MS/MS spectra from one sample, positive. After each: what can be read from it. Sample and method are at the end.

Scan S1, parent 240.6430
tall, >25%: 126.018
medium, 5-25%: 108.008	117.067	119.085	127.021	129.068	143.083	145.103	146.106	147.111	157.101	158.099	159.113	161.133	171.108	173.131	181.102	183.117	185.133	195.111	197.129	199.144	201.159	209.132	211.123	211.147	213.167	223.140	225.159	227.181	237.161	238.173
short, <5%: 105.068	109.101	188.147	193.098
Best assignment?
No formula scored well. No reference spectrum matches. Elutes at 247 s.

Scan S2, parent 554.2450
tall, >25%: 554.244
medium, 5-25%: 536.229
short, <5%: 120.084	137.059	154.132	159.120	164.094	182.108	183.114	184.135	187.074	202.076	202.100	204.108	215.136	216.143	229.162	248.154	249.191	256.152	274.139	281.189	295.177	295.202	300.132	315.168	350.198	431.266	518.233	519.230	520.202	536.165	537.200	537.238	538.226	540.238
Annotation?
Best ion formula, uncertain: C29H36N3O8+. This scan alone may not settle the call. Elutes at 251 s.
Annotated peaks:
137.059: C8H9O2+
154.132: C8H16N3+
183.114: C14H15+
187.074: C12H11O2+
215.136: C10H19N2O3+
256.152: C13H22NO4+
281.189: C20H25O+
295.177: C19H23N2O+
295.202: C21H27O+
300.132: C16H18N3O3+
315.168: C18H23N2O3+
520.202: C28H30N3O7+ loss of CH6O
554.244: C29H36N3O8+ precursor

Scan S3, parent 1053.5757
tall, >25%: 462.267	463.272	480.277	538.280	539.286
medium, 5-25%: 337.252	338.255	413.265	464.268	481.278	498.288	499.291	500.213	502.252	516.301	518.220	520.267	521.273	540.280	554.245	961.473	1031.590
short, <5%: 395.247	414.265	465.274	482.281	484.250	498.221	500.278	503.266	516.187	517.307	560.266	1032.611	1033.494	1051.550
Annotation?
The ion is C52H90N2NaO14S2+. Elutes at 252 s.

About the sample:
Source given for the study: animalia
Instrument: maXis
Preparation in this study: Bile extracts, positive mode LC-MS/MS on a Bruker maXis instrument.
Material: bile
Method: positive mode LC-MS/MS, maXis
Dataset: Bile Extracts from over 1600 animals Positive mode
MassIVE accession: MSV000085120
